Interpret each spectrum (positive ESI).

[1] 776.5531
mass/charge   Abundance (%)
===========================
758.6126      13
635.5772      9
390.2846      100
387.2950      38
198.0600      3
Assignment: Composition C45H79NO7P+; not identified further. A better scan would help confirm this. Retention 43.2 min.

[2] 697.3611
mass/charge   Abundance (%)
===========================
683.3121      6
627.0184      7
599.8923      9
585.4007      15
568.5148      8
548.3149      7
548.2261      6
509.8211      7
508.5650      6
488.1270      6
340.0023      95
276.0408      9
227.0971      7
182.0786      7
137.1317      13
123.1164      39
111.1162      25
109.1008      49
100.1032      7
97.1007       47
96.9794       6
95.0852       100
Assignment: By mass alone: 137.1317 C10H17+, 123.1164 C9H15+, 111.1162 C8H15+, 109.1008 C8H13+, 97.1007 C7H13+, 95.0852 C7H11+. Retention 49.8 min.

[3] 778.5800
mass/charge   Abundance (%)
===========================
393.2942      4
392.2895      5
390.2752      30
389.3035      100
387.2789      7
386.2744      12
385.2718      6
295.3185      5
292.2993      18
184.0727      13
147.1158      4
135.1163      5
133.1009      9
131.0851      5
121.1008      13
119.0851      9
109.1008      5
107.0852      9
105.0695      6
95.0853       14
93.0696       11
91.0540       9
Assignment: By mass alone: 133.1009 C10H13+, 121.1008 C9H13+, 119.0851 C9H11+, 107.0852 C8H11+, 105.0695 C8H9+, 95.0853 C7H11+, 93.0696 C7H9+, 91.0540 C7H7+. Retention 47.3 min.

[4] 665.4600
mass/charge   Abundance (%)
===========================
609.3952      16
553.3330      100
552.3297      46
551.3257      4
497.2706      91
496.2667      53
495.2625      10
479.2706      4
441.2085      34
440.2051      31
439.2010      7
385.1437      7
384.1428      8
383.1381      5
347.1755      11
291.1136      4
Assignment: Candidate ion formulas, none certain: C38H65O9+ 0.34. Retention 51.0 min.

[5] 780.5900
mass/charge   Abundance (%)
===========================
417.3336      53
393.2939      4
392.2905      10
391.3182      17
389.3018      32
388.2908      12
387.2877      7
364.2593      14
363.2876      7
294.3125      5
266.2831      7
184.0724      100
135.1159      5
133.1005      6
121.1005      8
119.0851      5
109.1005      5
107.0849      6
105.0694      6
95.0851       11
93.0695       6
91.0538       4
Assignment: By mass alone: 135.1159 C10H15+, 133.1005 C10H13+, 121.1005 C9H13+, 107.0849 C8H11+, 105.0694 C8H9+, 95.0851 C7H11+, 93.0695 C7H9+. Retention 51.5 min.

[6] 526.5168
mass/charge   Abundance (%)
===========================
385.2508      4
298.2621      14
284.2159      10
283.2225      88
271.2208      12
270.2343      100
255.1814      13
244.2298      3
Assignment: Composition C33H68NO3+; not identified further. A better scan would help confirm this. Retention 52.6 min.

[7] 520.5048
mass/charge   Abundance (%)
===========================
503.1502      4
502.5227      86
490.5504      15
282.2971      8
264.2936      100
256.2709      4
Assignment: Composition C34H66NO2+; not identified further. A better scan would help confirm this. Much of the strong signal is not assigned to this ion. Retention 43.9 min.

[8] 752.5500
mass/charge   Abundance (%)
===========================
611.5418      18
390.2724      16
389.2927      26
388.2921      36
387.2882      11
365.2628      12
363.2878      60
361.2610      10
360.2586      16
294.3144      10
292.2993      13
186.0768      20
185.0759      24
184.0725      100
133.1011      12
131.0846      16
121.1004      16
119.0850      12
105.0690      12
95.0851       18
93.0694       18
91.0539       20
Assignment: By mass alone: 133.1011 C10H13+, 131.0846 C10H11+, 121.1004 C9H13+, 119.0850 C9H11+, 105.0690 C8H9+, 95.0851 C7H11+, 93.0694 C7H9+, 91.0539 C7H7+. Often a marker: 91.0539 (benzyl or tropylium); isomers are possible. Retention 45.0 min.

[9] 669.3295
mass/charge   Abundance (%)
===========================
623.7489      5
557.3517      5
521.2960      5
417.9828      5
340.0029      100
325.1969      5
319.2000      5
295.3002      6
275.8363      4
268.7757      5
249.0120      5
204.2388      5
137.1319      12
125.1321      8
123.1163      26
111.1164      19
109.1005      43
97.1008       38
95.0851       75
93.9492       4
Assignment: By mass alone: 137.1319 C10H17+, 125.1321 C9H17+, 123.1163 C9H15+, 111.1164 C8H15+, 109.1005 C8H13+, 97.1008 C7H13+, 95.0851 C7H11+. Retention 43.7 min.

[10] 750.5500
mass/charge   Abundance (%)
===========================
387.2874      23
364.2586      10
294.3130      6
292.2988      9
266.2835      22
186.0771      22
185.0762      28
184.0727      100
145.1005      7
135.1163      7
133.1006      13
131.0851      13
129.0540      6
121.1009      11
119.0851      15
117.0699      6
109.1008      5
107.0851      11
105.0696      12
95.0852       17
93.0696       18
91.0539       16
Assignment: By mass alone: 145.1005 C11H13+, 135.1163 C10H15+, 133.1006 C10H13+, 131.0851 C10H11+, 129.0540 C6H9O3+, 121.1009 C9H13+, 119.0851 C9H11+, 117.0699 C9H9+, 109.1008 C8H13+, 107.0851 C8H11+, 105.0696 C8H9+, 95.0852 C7H11+, 93.0696 C7H9+, 91.0539 C7H7+. Often a marker: 91.0539 (benzyl or tropylium); isomers are possible. Retention 51.6 min.

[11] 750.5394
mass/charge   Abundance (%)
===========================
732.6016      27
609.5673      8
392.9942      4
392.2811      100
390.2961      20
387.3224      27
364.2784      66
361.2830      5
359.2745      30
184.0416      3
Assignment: Tentative composition C43H77NO7P+. A better scan would help confirm this. Retention 45.1 min.

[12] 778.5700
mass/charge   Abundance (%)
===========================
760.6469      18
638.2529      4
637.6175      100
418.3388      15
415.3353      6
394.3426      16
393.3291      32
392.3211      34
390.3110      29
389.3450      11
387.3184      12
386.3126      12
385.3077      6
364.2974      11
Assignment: Tentative composition C45H81NO7P+. Retention 48.4 min.

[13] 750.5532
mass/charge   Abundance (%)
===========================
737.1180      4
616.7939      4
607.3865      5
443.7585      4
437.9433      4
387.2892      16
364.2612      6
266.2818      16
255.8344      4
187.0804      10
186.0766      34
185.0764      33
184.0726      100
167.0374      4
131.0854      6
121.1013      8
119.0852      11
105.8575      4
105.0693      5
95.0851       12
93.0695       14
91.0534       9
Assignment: By mass alone: 131.0854 C10H11+, 121.1013 C9H13+, 119.0852 C9H11+, 95.0851 C7H11+, 93.0695 C7H9+, 91.0534 C7H7+. Retention 48.3 min.

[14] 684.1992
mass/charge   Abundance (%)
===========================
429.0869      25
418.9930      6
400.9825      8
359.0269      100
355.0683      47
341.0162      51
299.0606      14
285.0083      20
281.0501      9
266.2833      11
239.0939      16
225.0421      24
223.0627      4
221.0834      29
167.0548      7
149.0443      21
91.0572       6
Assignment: Reads as siloxane background ion. (p = 0.95). Retention 52.6 min.

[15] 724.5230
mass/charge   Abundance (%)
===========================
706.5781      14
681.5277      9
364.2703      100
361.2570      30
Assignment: Tentative composition C41H75NO7P+. A better scan would help confirm this. Retention 49.7 min.

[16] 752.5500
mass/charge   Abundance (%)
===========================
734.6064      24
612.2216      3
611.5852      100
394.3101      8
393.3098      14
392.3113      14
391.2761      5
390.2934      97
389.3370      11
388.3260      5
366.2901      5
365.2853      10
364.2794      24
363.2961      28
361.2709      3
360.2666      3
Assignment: Not annotated. Retention 46.1 min.

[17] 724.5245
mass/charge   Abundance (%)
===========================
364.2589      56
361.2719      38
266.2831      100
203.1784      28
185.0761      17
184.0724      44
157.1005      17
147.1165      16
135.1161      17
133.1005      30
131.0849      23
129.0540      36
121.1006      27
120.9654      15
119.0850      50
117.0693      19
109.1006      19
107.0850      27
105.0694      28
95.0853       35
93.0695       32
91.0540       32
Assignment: Ion C41H75NO7P+, likely [M+H]+ of C41H74NO7P; structure open. Class: Glycerophospholipids. (p = 0.84). Retention 50.8 min.
Annotated peaks: 91.0540: C7H7+; 93.0695: C7H9+; 95.0853: C7H11+; 105.0694: C8H9+; 107.0850: C8H11+; 109.1006: C8H13+; 117.0693: C9H9+; 119.0850: C9H11+; 121.1006: C9H13+; 129.0540: C6H9O3+; 131.0849: C10H11+; 133.1005: C10H13+; 135.1161: C10H15+; 147.1165: C11H15+; 157.1005: C12H13+; 184.0724: C5H15NO4P+; 203.1784: C15H23+; 266.2831: C18H36N+; 361.2719: C23H37O3+; 364.2589: C18H39NO4P+

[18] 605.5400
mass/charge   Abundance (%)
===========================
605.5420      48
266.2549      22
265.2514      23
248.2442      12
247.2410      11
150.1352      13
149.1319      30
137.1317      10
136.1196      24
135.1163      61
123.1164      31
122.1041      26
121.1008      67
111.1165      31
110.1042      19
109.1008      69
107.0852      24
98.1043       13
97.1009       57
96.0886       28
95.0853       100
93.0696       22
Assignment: By mass alone: 149.1319 C11H17+, 137.1317 C10H17+, 135.1163 C10H15+, 123.1164 C9H15+, 121.1008 C9H13+, 111.1165 C8H15+, 109.1008 C8H13+, 107.0852 C8H11+, 97.1009 C7H13+, 95.0853 C7H11+, 93.0696 C7H9+. Retention 45.2 min.

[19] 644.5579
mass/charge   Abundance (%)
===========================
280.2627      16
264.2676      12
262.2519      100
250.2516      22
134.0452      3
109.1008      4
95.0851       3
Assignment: Tentative composition C41H74NO4+. A better scan would help confirm this. (p = 0.77). Retention 52.8 min.
Annotated peaks: 109.1008: C8H13+; 250.2516: C17H32N+; 262.2519: C18H32N+; 264.2676: C18H34N+; 280.2627: C18H34NO+

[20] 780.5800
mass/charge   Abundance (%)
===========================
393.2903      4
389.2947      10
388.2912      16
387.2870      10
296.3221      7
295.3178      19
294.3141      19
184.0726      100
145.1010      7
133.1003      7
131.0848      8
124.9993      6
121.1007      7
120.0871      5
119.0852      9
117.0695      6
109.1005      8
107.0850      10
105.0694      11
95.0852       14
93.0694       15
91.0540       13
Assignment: Tentative composition C45H81NO7P+. The selected precursor is its M+2 isotope peak. (p = 0.53). Retention 49.2 min.

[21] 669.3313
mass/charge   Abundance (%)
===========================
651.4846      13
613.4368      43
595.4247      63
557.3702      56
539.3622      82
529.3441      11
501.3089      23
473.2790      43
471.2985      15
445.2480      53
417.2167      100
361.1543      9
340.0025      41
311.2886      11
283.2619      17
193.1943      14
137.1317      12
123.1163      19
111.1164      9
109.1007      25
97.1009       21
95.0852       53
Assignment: By mass alone: 137.1317 C10H17+, 123.1163 C9H15+, 111.1164 C8H15+, 109.1007 C8H13+, 97.1009 C7H13+, 95.0852 C7H11+. Retention 50.9 min.

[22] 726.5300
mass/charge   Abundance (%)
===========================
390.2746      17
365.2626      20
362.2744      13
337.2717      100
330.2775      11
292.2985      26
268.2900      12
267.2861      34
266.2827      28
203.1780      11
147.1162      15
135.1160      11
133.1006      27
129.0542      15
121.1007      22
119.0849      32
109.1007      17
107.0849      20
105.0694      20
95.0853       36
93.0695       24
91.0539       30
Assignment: By mass alone: 147.1162 C11H15+, 135.1160 C10H15+, 133.1006 C10H13+, 129.0542 C6H9O3+, 121.1007 C9H13+, 119.0849 C9H11+, 109.1007 C8H13+, 107.0849 C8H11+, 105.0694 C8H9+, 95.0853 C7H11+, 93.0695 C7H9+, 91.0539 C7H7+. Often a marker: 91.0539 (benzyl or tropylium); isomers are possible. Retention 43.7 min.

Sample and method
Sample origin: Homo sapiens
MS platform: LTQ Orbitrap Velos
Study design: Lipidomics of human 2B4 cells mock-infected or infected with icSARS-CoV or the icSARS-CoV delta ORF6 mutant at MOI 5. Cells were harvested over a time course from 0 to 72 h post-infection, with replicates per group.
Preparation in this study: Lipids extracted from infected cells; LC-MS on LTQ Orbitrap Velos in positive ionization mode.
Run details: dose: MOI 5; treatment: icSARS-CoV infection; time: 72 h post-infection; material: cells; method: lipidomics, positive ionization, LTQ Orbitrap Velos; strain: 2B4
Data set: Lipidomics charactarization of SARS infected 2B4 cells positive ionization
